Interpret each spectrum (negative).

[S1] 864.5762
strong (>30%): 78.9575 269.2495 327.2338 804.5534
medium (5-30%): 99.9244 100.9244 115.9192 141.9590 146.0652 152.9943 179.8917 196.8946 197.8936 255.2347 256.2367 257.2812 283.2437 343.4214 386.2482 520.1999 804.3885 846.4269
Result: Ion formula C48H83NO10P-; adduct and structure open. Much of the strong signal is not assigned to this ion. The spectrum may be mixed. Eluted at 6.4 min. Collision energy 40.

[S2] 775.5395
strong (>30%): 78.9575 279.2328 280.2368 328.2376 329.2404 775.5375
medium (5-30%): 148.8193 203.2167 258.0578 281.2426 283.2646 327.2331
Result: Ion formula probably C42H78O10P-. What was isolated is the M+2 isotope of that ion. Eluted at 7.2 min. Collision energy 40.

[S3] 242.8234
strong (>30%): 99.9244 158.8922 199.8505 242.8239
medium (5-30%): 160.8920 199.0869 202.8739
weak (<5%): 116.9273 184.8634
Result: Reads as inorganic or metal-containing ion. (p = 0.80) The spectrum may be mixed. Eluted at 7.5 min. Collision energy 40.

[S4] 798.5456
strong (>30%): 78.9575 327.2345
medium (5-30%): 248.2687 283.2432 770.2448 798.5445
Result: Ion formula C47H77NO7P-; adduct and structure open. Eluted at 7.6 min. Collision energy 40.

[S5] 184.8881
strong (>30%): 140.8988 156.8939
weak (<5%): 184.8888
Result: Reads as inorganic or metal-containing ion. (p = 0.80). Eluted at 7.8 min. Collision energy 40.

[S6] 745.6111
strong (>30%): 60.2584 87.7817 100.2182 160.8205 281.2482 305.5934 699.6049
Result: Ion formula probably C45H81N2O6-. Much of the strong signal is not assigned to this ion. Eluted at 7.9 min. Collision energy 40.

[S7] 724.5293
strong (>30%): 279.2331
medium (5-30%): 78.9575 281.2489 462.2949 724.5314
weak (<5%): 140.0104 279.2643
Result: Ion C41H75NO7P-, likely [M-H]- of C41H76NO7P; structure open. This scan alone may not settle the call. (p = 0.75). Eluted at 8.4 min. Collision energy 40.
Fragment ions: 279.2331: C18H31O2- | 281.2489: C18H33O2- | 724.5314: C41H75NO7P- precursor

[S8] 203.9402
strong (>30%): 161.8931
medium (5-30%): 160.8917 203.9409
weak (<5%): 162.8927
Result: Reads as inorganic or metal-containing ion. (p = 0.80). Eluted at 8.8 min. Collision energy 40.

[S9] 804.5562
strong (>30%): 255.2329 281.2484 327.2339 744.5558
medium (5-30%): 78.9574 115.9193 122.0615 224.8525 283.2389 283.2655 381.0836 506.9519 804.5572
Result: Likely the lipid PC 38:6 (C46H80NO8P, [M-H]-). (p = 0.80) The spectrum may be mixed. Eluted at 8.9 min. Collision energy 40.
Fragment ions: 122.0615: C7H8NO- | 255.2329: C16H31O2- | 281.2484: C18H33O2- | 804.5572: C46H79NO8P- precursor

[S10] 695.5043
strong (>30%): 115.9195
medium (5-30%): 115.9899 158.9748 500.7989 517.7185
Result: Reads as inorganic or metal-containing ion. (p = 0.65). Eluted at 9.1 min. Collision energy 40.

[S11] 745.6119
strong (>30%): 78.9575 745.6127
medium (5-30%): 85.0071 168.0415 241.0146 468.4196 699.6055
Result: Precursor loses CH2O2 to 699.6055. Eluted at 10.4 min. Collision energy 40.

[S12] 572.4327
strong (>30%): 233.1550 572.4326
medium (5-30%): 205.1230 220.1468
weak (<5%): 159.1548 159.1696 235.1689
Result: Ion formula probably C35H58NO5-. (p = 0.52). Eluted at 11.1 min. Collision energy 40.
Fragment ions: 205.1230: C13H17O2- | 220.1468: C14H20O2-• | 233.1550: C15H21O2- | 572.4326: C35H58NO5- precursor

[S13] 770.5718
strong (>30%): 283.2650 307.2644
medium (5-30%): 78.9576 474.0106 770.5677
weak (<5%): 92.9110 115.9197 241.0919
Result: Tentatively the lipid PE 38:2 (C43H82NO8P, [M-H]-). (p = 0.68). Eluted at 12.1 min. Collision energy 40.
Fragment ions: 283.2650: C18H35O2- | 307.2644: C20H35O2- | 770.5677: C43H81NO8P- precursor

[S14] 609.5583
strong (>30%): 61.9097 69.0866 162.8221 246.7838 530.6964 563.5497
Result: Ion formula probably C37H73N2O4-. Much of the strong signal is not assigned to this ion. Eluted at 12.2 min. Collision energy 40.

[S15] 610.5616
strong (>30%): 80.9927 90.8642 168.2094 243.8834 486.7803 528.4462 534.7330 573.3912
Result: Ion formula probably C37H73N2O4-. What was isolated is the M+1 isotope of that ion. Eluted at 12.3 min. Collision energy 40.

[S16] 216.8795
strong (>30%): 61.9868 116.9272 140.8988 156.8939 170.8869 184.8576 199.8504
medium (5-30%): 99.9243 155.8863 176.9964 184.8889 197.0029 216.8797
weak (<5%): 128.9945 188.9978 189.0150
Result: Reads as inorganic or metal-containing ion. (p = 0.80). Eluted at 13.1 min. Collision energy 40.

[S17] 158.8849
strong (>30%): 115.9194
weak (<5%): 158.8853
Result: Reads as inorganic or metal-containing ion. (p = 0.80) The spectrum may be mixed. Eluted at 13.5 min. Collision energy 40.

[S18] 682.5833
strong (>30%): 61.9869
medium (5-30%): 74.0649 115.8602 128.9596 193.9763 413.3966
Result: Reads as inorganic or metal-containing ion. (p = 0.65). Eluted at 13.5 min. Collision energy 40.

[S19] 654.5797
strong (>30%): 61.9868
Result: Reads as inorganic or metal-containing ion. (p = 0.65). Eluted at 13.6 min. Collision energy 40.

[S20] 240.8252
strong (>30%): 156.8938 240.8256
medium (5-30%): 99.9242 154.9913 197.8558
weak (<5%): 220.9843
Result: Reads as inorganic or metal-containing ion. (p = 0.80). Eluted at 14.2 min. Collision energy 40.

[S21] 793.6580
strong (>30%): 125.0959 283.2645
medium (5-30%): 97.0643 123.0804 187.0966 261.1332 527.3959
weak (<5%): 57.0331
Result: Ion formula C48H89O8-; adduct and structure open. Eluted at 14.4 min. Collision energy 40.

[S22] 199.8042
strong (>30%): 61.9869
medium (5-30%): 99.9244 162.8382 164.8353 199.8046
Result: Reads as inorganic or metal-containing ion. (p = 0.80) The spectrum may be mixed. Eluted at 15.7 min. Collision energy 40.

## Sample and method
Species: Mus musculus
MS platform: Thermo Q Exactive Plus Orbitrap
Study design: Cardiac lipidome changes were profiled in mice after transverse aortic constriction (TAC) or sham surgery at 3 days, 2 weeks and 8 weeks. Hepatocyte-specific and cardiomyocyte-specific Fgf21 knockout mice at 8 weeks post-TAC were compared with floxed controls to separate endocrine from autocrine FGF21 effects.
Method: negative ion mode, reversed phase C18
Treatment: sham surgery (control)
Time: 8 weeks post-surgery
Material: heart
Genotype: Fgf21 floxed control (wild type)
Project: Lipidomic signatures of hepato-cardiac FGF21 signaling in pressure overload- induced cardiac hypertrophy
